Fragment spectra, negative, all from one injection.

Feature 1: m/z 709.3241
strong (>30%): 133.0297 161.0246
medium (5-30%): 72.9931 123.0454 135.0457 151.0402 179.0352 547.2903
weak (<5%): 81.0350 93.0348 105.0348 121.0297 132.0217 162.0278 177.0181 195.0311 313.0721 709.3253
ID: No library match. Candidate ion formulas, none certain: C39H49O12- (90% of fragment height). By mass alone: 123.0454 C7H7O2-, 72.9931 C2HO3-. Energy setting: 27.5.

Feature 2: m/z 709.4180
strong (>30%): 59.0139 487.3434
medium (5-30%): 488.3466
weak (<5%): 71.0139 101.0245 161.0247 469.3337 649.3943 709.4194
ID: [M+CH3COO]- of C36H58O10; a weak lead is Rosamultin, CC1CCC2(C(=O)OC3OC(CO)C(O)C(O)C3O)CCC3(C)C(=CCC4C5(C)CC(O)C(O)C(C)(C)C5CCC43C)C2C1(C)O or something close to it. Likely class: Prenol lipids. Energy setting: 27.5.
Peaks: 709.4194 C38H61O12- (precursor) | 487.3434 C30H47O5- | 59.0139 C2H3O2-
Possible structures for C36H58O10 [M+CH3COO]- (probability): Pedunculoside, CC1CCC2(C(=O)OC3OC(CO)C(O)C(O)C3O)CCC3(C)C(=CCC4C5(C)CCC(O)C(C)(CO)C5CCC43C)C2C1(C)O, p=19% | Arjunglucoside II, CC1(C)CCC2(C(=O)OC3OC(CO)C(O)C(O)C3O)CCC3(C)C(=CCC4C5(C)CC(O)C(O)C(C)(CO)C5CCC43C)C2C1, p=17% | Rosamultin, CC1CCC2(C(=O)OC3OC(CO)C(O)C(O)C3O)CCC3(C)C(=CCC4C5(C)CC(O)C(O)C(C)(C)C5CCC43C)C2C1(C)O, p=9% | CC1(C)CCC2(C(=O)OC3OC(CO)C(O)C(O)C3O)CCC3(C)C(=CCC4C5(C)CC(O)C(O)C(C)(C)C5CCC43C)C2C1O, p=6% | CC1(C)CCC2(C(=O)OC3OC(CO)C(O)C(O)C3O)CCC3(C)C(=CCC4C5(C)CCC(O)C(C)(CO)C5CCC43C)C2C1O, p=3% | other, p=46%

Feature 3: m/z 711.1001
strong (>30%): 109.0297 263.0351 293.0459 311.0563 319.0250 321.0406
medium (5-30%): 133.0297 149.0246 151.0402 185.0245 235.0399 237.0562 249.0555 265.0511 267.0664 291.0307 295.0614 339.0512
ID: Best ion formula, uncertain: C36H23O16-. Energy setting: 27.5.
Peaks: 339.0512 C18H11O7- | 311.0563 C17H11O6- | 295.0614 C17H11O5- | 293.0459 C17H9O5- | 267.0664 C16H11O4- | 265.0511 C16H9O4- | 249.0555 C16H9O3- | 237.0562 C15H9O3- | 151.0402 C8H7O3- | 149.0246 C8H5O3- | 133.0297 C8H5O2- | 109.0297 C6H5O2-

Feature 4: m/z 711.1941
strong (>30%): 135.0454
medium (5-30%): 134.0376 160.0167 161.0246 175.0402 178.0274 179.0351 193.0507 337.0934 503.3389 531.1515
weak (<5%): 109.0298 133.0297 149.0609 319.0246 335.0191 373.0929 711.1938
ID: Best ion formula, uncertain: C35H35O16-. Energy setting: 27.5.
Peaks: 711.1938 C35H35O16- (precursor) | 531.1515 C26H27O12- | 337.0934 C16H17O8- | 193.0507 C10H9O4- | 179.0351 C9H7O4- | 175.0402 C10H7O3- | 161.0246 C9H5O3- | 135.0454 C8H7O2- | 134.0376 C8H6O2-• | 109.0298 C6H5O2-

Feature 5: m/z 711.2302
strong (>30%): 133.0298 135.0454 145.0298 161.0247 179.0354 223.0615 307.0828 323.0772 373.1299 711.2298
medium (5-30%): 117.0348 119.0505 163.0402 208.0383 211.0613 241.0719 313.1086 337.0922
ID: Likely formula C36H40O15 ([M-H]-, ion C36H39O15-). Energy setting: 27.5.
Peaks: 711.2298 C36H39O15- (precursor) | 373.1299 C20H21O7- | 337.0922 C16H17O8- | 323.0772 C15H15O8- | 313.1086 C18H17O5- | 307.0828 C15H15O7- | 241.0719 C11H13O6- | 223.0615 C11H11O5- | 211.0613 C10H11O5- | 208.0383 C10H8O5-• | 179.0354 C9H7O4- | 163.0402 C9H7O3- | 161.0247 C9H5O3- | 145.0298 C9H5O2- | 135.0454 C8H7O2- | 133.0298 C8H5O2- | 119.0505 C8H7O- | 117.0348 C8H5O-

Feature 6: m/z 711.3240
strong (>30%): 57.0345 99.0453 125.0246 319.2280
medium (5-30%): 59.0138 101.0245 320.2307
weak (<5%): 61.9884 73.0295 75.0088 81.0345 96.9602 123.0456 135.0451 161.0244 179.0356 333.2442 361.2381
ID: Best ion formula, uncertain: C35H51O15-. Energy setting: 27.5.
Peaks: 361.2381 C22H33O4- | 333.2442 C21H33O3- | 319.2280 C20H31O3- | 125.0246 C6H5O3- | 101.0245 C4H5O3- | 99.0453 C5H7O2- | 59.0138 C2H3O2- | 57.0345 C3H5O-

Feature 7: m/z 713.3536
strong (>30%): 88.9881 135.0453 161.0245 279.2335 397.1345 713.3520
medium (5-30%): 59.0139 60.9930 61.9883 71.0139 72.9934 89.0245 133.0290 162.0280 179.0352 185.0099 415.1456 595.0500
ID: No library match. Formula: undetermined. By mass alone: 89.0245 C3H5O3-, 72.9934 C2HO3-, 71.0139 C3H3O2-, 59.0139 C2H3O2-. Possible markers: 89.0245 (lactate). Energy setting: 27.5.

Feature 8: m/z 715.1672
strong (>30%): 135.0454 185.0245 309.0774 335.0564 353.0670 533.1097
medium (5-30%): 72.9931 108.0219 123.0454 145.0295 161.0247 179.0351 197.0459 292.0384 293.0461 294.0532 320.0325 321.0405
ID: Likely formula C37H32O15 ([M-H]-, ion C37H31O15-). Likely class: 2-arylbenzofuran flavonoids. Energy setting: 27.5.
Peaks: 533.1097 C28H21O11- | 353.0670 C19H13O7- | 335.0564 C19H11O6- | 309.0774 C18H13O5- | 294.0532 C17H10O5-• | 293.0461 C17H9O5- | 197.0459 C9H9O5- | 179.0351 C9H7O4- | 161.0247 C9H5O3- | 145.0295 C9H5O2- | 135.0454 C8H7O2- | 123.0454 C7H7O2- | 108.0219 C6H4O2-• | 72.9931 C2HO3-
Possible structures for C37H32O15 [M-H]- (probability): Cc1cc(CC(OC(=O)C=Cc2ccc(O)c3c2C(C(=O)OC(Cc2ccc(O)c(O)c2)C(=O)O)C(c2ccc(O)c(O)c2)O3)C(=O)O)ccc1O, p=14% | Cc1cc(CC(OC(=O)C2=Cc3ccc(O)c(O)c3C(C(=O)OC(Cc3ccc(O)c(O)c3)C(=O)O)C2c2ccc(O)c(O)c2)C(=O)O)ccc1O, p=8% | Cc1cc(CC(OC(=O)C2c3c(C=CC(=O)OC(Cc4ccc(O)c(O)c4)C(=O)O)ccc(O)c3OC2c2ccc(O)c(O)c2)C(=O)O)ccc1O, p=7% | other, p=71%

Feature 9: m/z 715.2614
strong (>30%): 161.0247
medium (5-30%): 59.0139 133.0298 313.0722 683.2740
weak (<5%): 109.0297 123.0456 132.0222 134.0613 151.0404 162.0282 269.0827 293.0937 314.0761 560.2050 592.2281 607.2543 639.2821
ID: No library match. Candidate ion formulas, none certain: C37H39N4O11- (97% of fragment height). By mass alone: 59.0139 C2H3O2-. Energy setting: 27.5.

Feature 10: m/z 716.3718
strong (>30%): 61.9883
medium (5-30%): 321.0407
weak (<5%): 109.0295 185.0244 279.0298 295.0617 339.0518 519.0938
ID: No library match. Candidate ion formulas, none certain: C31H58NO17- (92% of fragment height); C42H55NO7P- (92% of fragment height). Energy setting: 27.5.

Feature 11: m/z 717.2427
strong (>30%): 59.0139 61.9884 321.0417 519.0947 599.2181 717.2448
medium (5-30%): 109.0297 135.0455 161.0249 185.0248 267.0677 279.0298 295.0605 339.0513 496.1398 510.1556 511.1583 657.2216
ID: Best ion formula, uncertain: C39H36F3N2O8-. Energy setting: 27.5.
Peaks: 717.2448 C39H36F3N2O8- (precursor) | 657.2216 C37H32F3N2O6- | 519.0947 C28H16F3NO6-• | 339.0513 C18H11O7- | 267.0677 C13H12FO5- | 109.0297 C6H5O2- | 59.0139 C2H3O2-

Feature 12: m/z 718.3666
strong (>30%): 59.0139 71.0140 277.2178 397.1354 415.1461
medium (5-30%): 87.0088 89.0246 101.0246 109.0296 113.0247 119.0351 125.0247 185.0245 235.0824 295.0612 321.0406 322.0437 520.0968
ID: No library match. Candidate ion formulas, none certain: C34H56NO15- (93% of fragment height). Assuming C34H56NO15-: fragments: 415.1461 C15H27O13-, 397.1354 C15H25O12-, 295.0612 C17H11O5-, 277.2178 C18H29O2-, 235.0824 C9H15O7-, 125.0247 C6H5O3-, 119.0351 C4H7O4-, 113.0247 C5H5O3-, 109.0296 C6H5O2-, 101.0246 C4H5O3-, 89.0246 C3H5O3-, 87.0088 C3H3O3-, 71.0140 C3H3O2-, 59.0139 C2H3O2-. Energy setting: 27.5.

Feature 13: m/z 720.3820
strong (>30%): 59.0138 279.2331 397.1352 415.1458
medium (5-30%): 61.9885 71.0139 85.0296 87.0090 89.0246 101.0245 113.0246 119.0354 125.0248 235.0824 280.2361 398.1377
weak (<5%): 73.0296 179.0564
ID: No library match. Formula: undetermined. By mass alone: 125.0248 C6H5O3-, 119.0354 C4H7O4-, 113.0246 C5H5O3-, 101.0245 C4H5O3-, 89.0246 C3H5O3-, 87.0090 C3H3O3-, 85.0296 C4H5O2-, 71.0139 C3H3O2-, 59.0138 C2H3O2-. Possible markers: 89.0246 (lactate). Energy setting: 27.5.

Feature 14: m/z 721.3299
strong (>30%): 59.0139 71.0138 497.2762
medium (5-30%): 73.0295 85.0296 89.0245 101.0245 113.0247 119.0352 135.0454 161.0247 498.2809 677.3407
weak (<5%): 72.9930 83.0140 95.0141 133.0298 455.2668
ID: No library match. Candidate ion formulas, none certain: C33H53O17- (96% of fragment height). Assuming C33H53O17-: main product ions: 677.3407 C32H53O15-, 497.2762 C26H41O9-, 161.0247 C9H5O3-, 135.0454 C8H7O2-, 133.0298 C8H5O2-, 119.0352 C4H7O4-, 113.0247 C5H5O3-, 101.0245 C4H5O3-, 89.0245 C3H5O3-, 85.0296 C4H5O2-, 83.0140 C4H3O2-, 73.0295 C3H5O2-, 71.0138 C3H3O2-, 59.0139 C2H3O2-. Precursor loses CO2 to 677.3407. Energy setting: 27.5.

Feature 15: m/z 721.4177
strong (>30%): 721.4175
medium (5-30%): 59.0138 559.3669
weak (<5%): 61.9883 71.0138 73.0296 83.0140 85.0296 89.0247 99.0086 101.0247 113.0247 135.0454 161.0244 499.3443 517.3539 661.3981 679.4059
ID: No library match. Candidate ion formulas, none certain: C40H57N4O8- (94% of fragment height). Precursor loses C2H4O2 to 661.3981, C6H10O5 to 559.3669. By mass alone: 113.0247 C5H5O3-, 101.0247 C4H5O3-, 99.0086 C4H3O3-, 89.0247 C3H5O3-, 85.0296 C4H5O2-, 83.0140 C4H3O2-, 73.0296 C3H5O2-, 71.0138 C3H3O2-, 59.0138 C2H3O2-. Energy setting: 27.5.

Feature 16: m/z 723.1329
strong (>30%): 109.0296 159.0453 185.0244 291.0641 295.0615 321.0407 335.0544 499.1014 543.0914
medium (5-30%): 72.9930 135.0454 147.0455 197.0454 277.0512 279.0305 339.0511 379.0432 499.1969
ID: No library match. Candidate ion formulas, none certain: C31H32O18P- (97% of fragment height). The first would be C31H33O18P as [M-H]-. Assuming C31H32O18P-: peaks explained: 543.0914 C22H24O14P-, 499.1014 C21H24O12P-, 379.0432 C13H16O11P-, 339.0511 C18H11O7-, 335.0544 C12H16O9P-, 295.0615 C17H11O5-, 291.0641 C11H16O7P-, 277.0512 C17H9O4-, 197.0454 C9H9O5-, 159.0453 C10H7O2-, 147.0455 C9H7O2-, 135.0454 C8H7O2-, 109.0296 C6H5O2-, 72.9930 C2HO3-. Energy setting: 27.5.

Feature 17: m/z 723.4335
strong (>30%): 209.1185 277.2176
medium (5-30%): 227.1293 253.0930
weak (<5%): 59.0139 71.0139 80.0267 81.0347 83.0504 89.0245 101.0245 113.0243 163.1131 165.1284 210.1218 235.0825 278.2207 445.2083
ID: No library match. Candidate ion formulas, none certain: C39H63O12- (92% of fragment height). The first would be C39H64O12 as [M-H]-. Assuming C39H63O12-: peaks explained: 277.2176 C18H29O2-, 253.0930 C9H17O8-, 227.1293 C12H19O4-, 209.1185 C12H17O3-, 83.0504 C5H7O-. Energy setting: 27.5.

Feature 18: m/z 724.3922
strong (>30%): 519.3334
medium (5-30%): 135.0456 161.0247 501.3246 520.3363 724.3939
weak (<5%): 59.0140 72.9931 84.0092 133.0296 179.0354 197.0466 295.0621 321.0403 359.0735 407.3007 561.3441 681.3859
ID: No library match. Formula: undetermined. Energy setting: 27.5.

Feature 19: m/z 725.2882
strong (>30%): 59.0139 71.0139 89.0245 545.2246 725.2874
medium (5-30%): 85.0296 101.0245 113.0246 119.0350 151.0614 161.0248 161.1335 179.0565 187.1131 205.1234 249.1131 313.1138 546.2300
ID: Likely formula C31H50O19 ([M-H]-, ion C31H49O19-). Energy setting: 27.5.
Peaks: 725.2874 C31H49O19- (precursor) | 545.2246 C25H37O13- | 313.1138 C11H21O10- | 249.1131 C14H17O4- | 205.1234 C13H17O2- | 187.1131 C13H15O- | 179.0565 C6H11O6- | 161.1335 C12H17- | 161.0248 C9H5O3- | 151.0614 C5H11O5- | 119.0350 C4H7O4- | 113.0246 C5H5O3- | 101.0245 C4H5O3- | 89.0245 C3H5O3- | 85.0296 C4H5O2- | 71.0139 C3H3O2- | 59.0139 C2H3O2-

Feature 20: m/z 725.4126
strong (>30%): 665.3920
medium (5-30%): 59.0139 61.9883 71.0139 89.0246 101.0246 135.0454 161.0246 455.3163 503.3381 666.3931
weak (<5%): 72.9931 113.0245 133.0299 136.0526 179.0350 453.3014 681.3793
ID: Likely formula C36H58O11 ([M+CH3COO]-, ion C38H61O13-). Energy setting: 27.5.
Peaks: 665.3920 C36H57O11- | 503.3381 C30H47O6- | 455.3163 C29H43O4- | 453.3014 C29H41O4- | 161.0246 C9H5O3- | 135.0454 C8H7O2- | 133.0299 C8H5O2- | 101.0246 C4H5O3- | 89.0246 C3H5O3- | 71.0139 C3H3O2- | 59.0139 C2H3O2-

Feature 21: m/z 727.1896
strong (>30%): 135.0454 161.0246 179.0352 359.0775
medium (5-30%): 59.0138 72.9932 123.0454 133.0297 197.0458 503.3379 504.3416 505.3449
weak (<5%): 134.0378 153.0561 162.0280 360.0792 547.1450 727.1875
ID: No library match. Candidate ion formulas, none certain: C35H35O17- (80% of fragment height); C23H39N2O24- (83% of fragment height). The first would be C35H36O17 as [M-H]-. Assuming C35H35O17-: fragment formulas: 359.0775 C18H15O8-, 197.0458 C9H9O5-, 179.0352 C9H7O4-, 161.0246 C9H5O3-, 135.0454 C8H7O2-, 133.0297 C8H5O2-, 123.0454 C7H7O2-, 72.9932 C2HO3-, 59.0138 C2H3O2-. Energy setting: 27.5.

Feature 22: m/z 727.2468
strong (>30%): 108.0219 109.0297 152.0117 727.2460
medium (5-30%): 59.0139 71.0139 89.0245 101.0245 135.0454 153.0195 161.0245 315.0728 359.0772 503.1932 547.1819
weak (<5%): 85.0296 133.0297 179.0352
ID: Likely formula C33H44O18 ([M-H]-, ion C33H43O18-). Energy setting: 27.5.
Peaks: 727.2460 C33H43O18- (precursor) | 547.1819 C27H31O12- | 503.1932 C26H31O10- | 359.0772 C18H15O8- | 315.0728 C13H15O9- | 179.0352 C9H7O4- | 161.0245 C9H5O3- | 153.0195 C7H5O4- | 152.0117 C7H4O4-• | 135.0454 C8H7O2- | 133.0297 C8H5O2- | 109.0297 C6H5O2- | 108.0219 C6H4O2-• | 101.0245 C4H5O3- | 89.0245 C3H5O3- | 85.0296 C4H5O2- | 71.0139 C3H3O2- | 59.0139 C2H3O2-

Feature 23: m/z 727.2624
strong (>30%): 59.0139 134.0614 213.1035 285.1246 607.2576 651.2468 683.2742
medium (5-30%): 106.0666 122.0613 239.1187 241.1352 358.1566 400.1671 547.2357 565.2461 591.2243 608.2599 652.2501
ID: [M-H]- of C38H40N4O11; probably Sao-PxB, C=CC1=C(C)C(=Cc2[nH]c(C3c4[nH]c(Cc5[nH]c(C=O)c(C)c5CCOC(=O)CC(=O)O)c(C)c4C(=O)C3C(=O)OC)c(CCC(=O)O)c2C)NC1=O or a near isomer. Energy setting: 27.5.
Peaks: 683.2742 C37H39N4O9- | 651.2468 C36H35N4O8- | 400.1671 C24H22N3O3- | 358.1566 C22H20N3O2- | 285.1246 C16H17N2O3- | 241.1352 C15H17N2O- | 239.1187 C15H15N2O- | 213.1035 C13H13N2O- | 134.0614 C8H8NO- | 122.0613 C7H8NO- | 106.0666 C7H8N- | 59.0139 C2H3O2-
Possible structures for C38H40N4O11 [M-H]- (probability): Sao-PxB, C=CC1=C(C)C(=Cc2[nH]c(C3c4[nH]c(Cc5[nH]c(C=O)c(C)c5CCOC(=O)CC(=O)O)c(C)c4C(=O)C3C(=O)OC)c(CCC(=O)O)c2C)NC1=O, p=28% | C=CC1=C(C)C(=Cc2[nH]c(C3c4[nH]c(Cc5[nH]c(C=O)c(C)c5CCOC(=O)CC(=O)OC)c(C)c4C(=O)C3C(=O)O)c(CCC(=O)O)c2C)NC1=O (in silico), p=5% | other, p=67%

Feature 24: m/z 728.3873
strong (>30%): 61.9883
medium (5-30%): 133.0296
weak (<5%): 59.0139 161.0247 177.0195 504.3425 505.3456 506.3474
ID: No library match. Formula: undetermined. Energy setting: 27.5.

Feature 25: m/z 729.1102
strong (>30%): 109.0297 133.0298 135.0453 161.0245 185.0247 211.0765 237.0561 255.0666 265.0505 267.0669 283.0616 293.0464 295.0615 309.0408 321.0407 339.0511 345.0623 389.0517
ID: Best ion formula, uncertain: C36H25O17-. Energy setting: 27.5.
Peaks: 389.0517 C18H13O10- | 345.0623 C17H13O8- | 339.0511 C18H11O7- | 309.0408 C17H9O6- | 295.0615 C17H11O5- | 293.0464 C17H9O5- | 283.0616 C16H11O5- | 267.0669 C16H11O4- | 265.0505 C16H9O4- | 255.0666 C15H11O4- | 237.0561 C15H9O3- | 211.0765 C14H11O2- | 161.0245 C9H5O3- | 135.0453 C8H7O2- | 133.0298 C8H5O2- | 109.0297 C6H5O2-
